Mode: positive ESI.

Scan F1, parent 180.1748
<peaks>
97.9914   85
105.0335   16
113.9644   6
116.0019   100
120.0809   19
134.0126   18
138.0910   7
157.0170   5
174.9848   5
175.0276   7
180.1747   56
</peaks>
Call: Ion formula C12H22N+; adduct and structure open. This ion alone may not settle the call. Some main peaks are unassigned, so the spectrum may be mixed. Elutes at 7.4 min.

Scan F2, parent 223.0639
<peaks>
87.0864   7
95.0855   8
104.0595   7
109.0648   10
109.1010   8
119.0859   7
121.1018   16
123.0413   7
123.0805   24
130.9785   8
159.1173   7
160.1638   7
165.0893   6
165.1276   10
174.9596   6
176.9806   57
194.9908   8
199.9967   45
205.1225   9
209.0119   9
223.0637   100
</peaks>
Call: Fragments with one fitting formula: 119.0859 C9H11+, 109.0648 C7H9O+, 95.0855 C7H11+. Elutes at 8.2 min.

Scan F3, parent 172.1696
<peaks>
88.9525   1
89.9401   1
91.9232   1
101.1158   1
107.9504   1
109.1012   1
112.0837   1
116.1071   16 C6H14NO+ (loss of C4H8)
125.9612   1
126.0995   1
130.1591   16 C8H20N+ (loss of C2H2O)
130.9663   3
148.9772   7
150.0150   1
156.9106   1
172.1696   100 precursor
</peaks>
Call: Tentatively N,N-Dibutylacetamide, CCCCN(CCCC)C(C)=O (C10H21NO, [M+H]+). A better scan would help confirm this. (p = 0.61). Elutes at 8.4 min.
Possible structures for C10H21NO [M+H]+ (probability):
  61% N,N-Dibutylacetamide, CCCCN(CCCC)C(C)=O
  39% none of these

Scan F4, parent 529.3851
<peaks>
81.0701   6 C6H9+
83.0858   12 C6H11+
84.0813   5 C5H10N+
93.9846   3
123.0418   12
123.1169   28 C9H15+
134.0472   3
137.0573   5
140.1435   62 C9H18N+
151.1313   3
182.7811   3
193.0837   5
209.0800   4
211.0940   7
237.1123   4 C13H17O4+
267.1202   4
342.2640   29 C19H36NO4+
433.6516   4
482.3848   32
529.3843   100 precursor
</peaks>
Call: C28H53N2O7+; most likely C28H52N2O7 as [M+H]+. No structure assigned. (p = 0.83). Elutes at 8.7 min.

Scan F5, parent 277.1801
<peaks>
179.1067   11 C11H15O2+ (loss of C6H10O)
212.9466   3
230.9571   4
235.1695   95 C15H23O2+ (loss of C2H2O)
277.1800   100 precursor
</peaks>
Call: C17H25O3+; most likely C17H24O3 as [M+H]+. No structure assigned. (p = 0.74). Elutes at 9.1 min.
Possible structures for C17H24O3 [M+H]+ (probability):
  9% (3,6-ditert-butyl-2-formylphenyl) acetate, CC(=O)Oc1c(C(C)(C)C)ccc(C(C)(C)C)c1C=O
  4% (2,6-ditert-butyl-4-formylphenyl) acetate, CC(=O)Oc1c(C(C)(C)C)cc(C=O)cc1C(C)(C)C
  3% CC(=O)OC=C1C=C(C(C)(C)C)C(=O)C(C(C)(C)C)=C1
  84% none of these

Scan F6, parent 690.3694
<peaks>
79.0545   15 C6H7+
81.0701   18 C6H9+
85.0286   39 C4H5O2+
91.0390   29 C3H7O3+
91.0543   18 C7H7+
93.0700   21 C7H9+
95.0853   20 C7H11+
97.0285   18 C5H5O2+
105.0700   25 C8H9+
107.0859   19 C8H11+
117.0698   23 C9H9+
119.0855   28 C9H11+
121.1012   19 C9H13+
127.0393   18 C6H7O3+
131.0855   33 C10H11+
133.1013   31 C10H13+
135.1170   20 C10H15+
145.0496   26 C6H9O4+
145.1013   34 C11H13+
147.1169   19 C11H15+
157.1012   19 C12H13+
159.1168   37 C12H15+
161.1329   21 C12H17+
163.0604   35 C6H11O5+
169.1011   22 C13H13+
171.1172   14 C13H15+
173.1327   44 C13H17+
175.1483   25 C13H19+
183.1176   21 C14H15+
187.1482   16 C14H19+
197.1329   14 C15H17+
213.1641   31 C16H21+
215.1798   100 C16H23+
229.1956   43 C17H25+
239.1797   49 C18H23+
257.1900   67 C18H25O+
</peaks>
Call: Ion formula probably C33H56NO14+. Elutes at 9.3 min.

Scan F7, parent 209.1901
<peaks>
80.9482   7
81.0701   6 C6H9+
83.0493   6 C5H7O+
83.0857   19 C6H11+
84.9599   47
85.1013   7 C6H13+
93.0700   10 C7H9+
95.0856   33 C7H11+
97.0647   8 C6H9O+
97.1013   6 C7H13+
102.9700   8
107.0856   29 C8H11+
109.0652   7 C7H9O+
109.1014   20 C8H13+
111.0805   12 C7H11O+ (loss of C7H14)
113.0595   8
121.1014   26 C9H13+ (loss of C5H12O)
123.0804   11
123.1168   7 C9H15+ (loss of C5H10O)
125.0962   41 C8H13O+ (loss of C6H12)
135.0809   9
135.1168   31 C10H15+ (loss of C4H10O)
139.1119   12 C9H15O+ (loss of C5H10)
143.9970   12
145.0001   8
145.1012   7
149.0962   12
151.0753   10
151.1483   7 C11H19+ (loss of C3H6O)
153.1274   77 C10H17O+ (loss of C4H8)
167.1068   9
167.1429   9 C11H19O+ (loss of C3H6)
191.1056   6
191.1437   8
191.1802   9 C14H23+ (loss of H2O)
209.1899   100 precursor
</peaks>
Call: Ion formula C14H25O+; adduct and structure open. (p = 1.00). Elutes at 9.4 min.
Possible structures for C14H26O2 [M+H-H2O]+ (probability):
  30% 2,4,7,9-Tetramethyl-5-decyne-4,7-diol, CC(C)CC(C)(O)C#CC(C)(O)CC(C)C
  70% none of these

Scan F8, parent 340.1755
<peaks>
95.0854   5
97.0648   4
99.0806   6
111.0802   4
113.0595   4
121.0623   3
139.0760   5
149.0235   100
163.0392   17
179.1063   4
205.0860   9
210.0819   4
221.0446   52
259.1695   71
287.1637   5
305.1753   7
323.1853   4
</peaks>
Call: Ion formula probably C17H26NO6+. Elutes at 9.8 min.

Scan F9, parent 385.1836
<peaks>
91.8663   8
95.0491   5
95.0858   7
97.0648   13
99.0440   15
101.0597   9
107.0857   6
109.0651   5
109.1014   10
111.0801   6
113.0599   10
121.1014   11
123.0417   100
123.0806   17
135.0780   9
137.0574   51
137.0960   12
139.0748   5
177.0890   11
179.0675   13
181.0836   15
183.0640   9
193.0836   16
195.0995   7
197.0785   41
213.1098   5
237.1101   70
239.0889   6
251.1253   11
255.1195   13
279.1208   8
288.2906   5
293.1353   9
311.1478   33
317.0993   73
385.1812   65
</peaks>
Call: Fragments with one fitting formula: 137.0960 C9H13O+, 121.1014 C9H13+, 113.0599 C6H9O2+, 109.1014 C8H13+, 109.0651 C7H9O+, 107.0857 C8H11+, 101.0597 C5H9O2+, 99.0440 C5H7O2+, 97.0648 C6H9O+, 95.0858 C7H11+, 95.0491 C6H7O+. Elutes at 9.8 min.

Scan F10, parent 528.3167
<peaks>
79.0545   24 C6H7+
81.0701   23 C6H9+
91.0542   29 C7H7+
93.0702   35 C7H9+
95.0858   40 C7H11+
97.0648   22 C6H9O+
99.0443   16 C5H7O2+
105.0701   38 C8H9+
107.0856   20 C8H11+
109.1012   22 C8H13+
117.0699   27 C9H9+
119.0856   41 C9H11+
121.1015   39 C9H13+
123.0807   22
129.0697   16 C10H9+
131.0856   48 C10H11+
133.1012   50 C10H13+
135.1167   30 C10H15+
143.0858   15 C11H11+
145.1015   40 C11H13+
147.1172   31 C11H15+
157.1015   18 C12H13+
159.1173   46 C12H15+
161.1325   21 C12H17+
169.1013   27 C13H13+
173.1327   52 C13H17+
175.1479   28 C13H19+
183.1167   25 C14H15+
187.1119   15 C13H15O+
187.1481   16 C14H19+
197.1326   28 C15H17+
213.1637   25 C16H21+
215.1796   100 C16H23+
229.1949   44 C17H25+
239.1795   61 C18H23+
257.1903   60 C18H25O+
</peaks>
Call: Ion formula probably C27H46NO9+. (p = 0.60). Elutes at 9.8 min.

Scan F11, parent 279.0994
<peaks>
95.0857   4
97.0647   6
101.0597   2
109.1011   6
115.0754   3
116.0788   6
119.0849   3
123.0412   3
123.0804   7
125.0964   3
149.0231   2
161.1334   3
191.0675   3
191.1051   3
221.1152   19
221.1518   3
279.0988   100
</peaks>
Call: Fragments with one fitting formula: 125.0964 C8H13O+, 115.0754 C6H11O2+, 109.1011 C8H13+, 101.0597 C5H9O2+, 97.0647 C6H9O+, 95.0857 C7H11+. Elutes at 9.8 min.

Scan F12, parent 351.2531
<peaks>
81.0701   24 C6H9+
91.0544   18 C7H7+
93.0700   17 C7H9+
95.0857   28 C7H11+
97.0646   10 C6H9O+
105.0699   27 C8H9+
107.0856   17 C8H11+
109.1013   17 C8H13+
117.0701   12 C9H9+
119.0856   33 C9H11+
121.1010   25 C9H13+
123.0418   31
123.0804   17
131.0858   15 C10H11+
133.1012   25 C10H13+
135.1169   24 C10H15+
145.1012   15 C11H13+
147.1169   39 C11H15+
149.1325   23 C11H17+
159.1170   17 C12H15+
161.1327   59 C12H17+
163.1485   18 C12H19+
171.1169   18 C13H15+
173.1328   20 C13H17+
175.1485   44 C13H19+
185.1321   17 C14H17+
199.1486   15
231.2106   10 C17H27+
233.1155   11
235.0938   26
235.1305   10
237.1100   15
241.1956   60 C18H25+
259.2063   78 C18H27O+ (loss of C3H8O3)
293.1366   100
351.2530   79 precursor
</peaks>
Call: Ion formula C21H35O4+; adduct and structure open. (p = 0.93). Elutes at 9.9 min.

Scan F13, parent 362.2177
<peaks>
79.0545   10 C6H7+
81.0700   17 C6H9+
83.0494   10 C5H7O+
83.0858   13 C6H11+
85.0285   12 C4H5O2+
85.0650   20 C5H9O+
90.9767   15
91.0545   7 C7H7+
93.0700   18 C7H9+
95.0493   18 C6H7O+
95.0858   30 C7H11+
97.0649   87 C6H9O+
99.0441   100 C5H7O2+
99.0806   12 C6H11O+
101.0598   45 C5H9O2+
107.0856   11 C8H11+
109.0650   24 C7H9O+
109.1013   20 C8H13+
111.0805   33 C7H11O+
113.0597   65 C6H9O2+
115.0756   24 C6H11O2+
121.1012   15 C9H13+
123.0805   35
123.1171   12 C9H15+
125.0962   10 C8H13O+
127.0752   8 C7H11O2+
131.0701   9 C6H11O3+
135.0807   7 C9H11O+
137.0964   14 C9H13O+
139.0753   7 C8H11O2+
139.1122   7 C9H15O+
141.0912   11 C8H13O2+
153.0910   6 C9H13O2+
155.1073   6 C9H15O2+
157.0861   16 C8H13O3+
327.2529   7
</peaks>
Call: C17H32NO7+; most likely C17H28O7 as [M+NH4]+. No structure assigned. (p = 0.84). Elutes at 10.0 min.

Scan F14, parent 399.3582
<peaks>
121.0621   4
123.0416   29
123.0803   5
137.0576   10
181.0833   5
193.0834   7
195.0996   5
197.0778   3
209.0788   6
211.0939   5
237.1100   8
251.1262   4
295.1501   3
296.2950   100 C19H38NO+
311.1461   5
381.3102   6
</peaks>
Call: C23H47N2O3+; most likely C23H46N2O3 as [M+H]+. No structure assigned. (p = 0.76). Elutes at 10.2 min.
Possible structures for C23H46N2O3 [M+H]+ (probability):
  50% pendecamaine, CCCCCCCCCCCCCCCC(=O)NCCC[N+](C)(C)CC(=O)[O-]
  50% none of these

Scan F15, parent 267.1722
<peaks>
95.0857   6 C7H11+
98.9843   100 H4O4P+
107.0857   4 C8H11+
109.0649   6 C7H9O+
109.1013   9 C8H13+
111.0442   3
113.0596   4
119.0855   3
121.1013   4
123.0418   6
123.0803   9
123.1168   4
135.1169   3
137.0579   3
137.0965   4
155.0469   8 C4H12O4P+
169.0472   3
169.0858   4
179.0683   7
179.1043   6
193.0829   9
209.0784   18
209.1169   3
211.1325   3
221.1149   3
249.1092   4
</peaks>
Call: C12H28O4P+; most likely C12H27O4P as [M+H]+. No structure assigned. (p = 0.85). Elutes at 10.3 min.

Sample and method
Study organism: Coral
Acquired on: Q Exactive
Title: Coral Organelles
Tags: Coral, non-targted metabolomics
MassIVE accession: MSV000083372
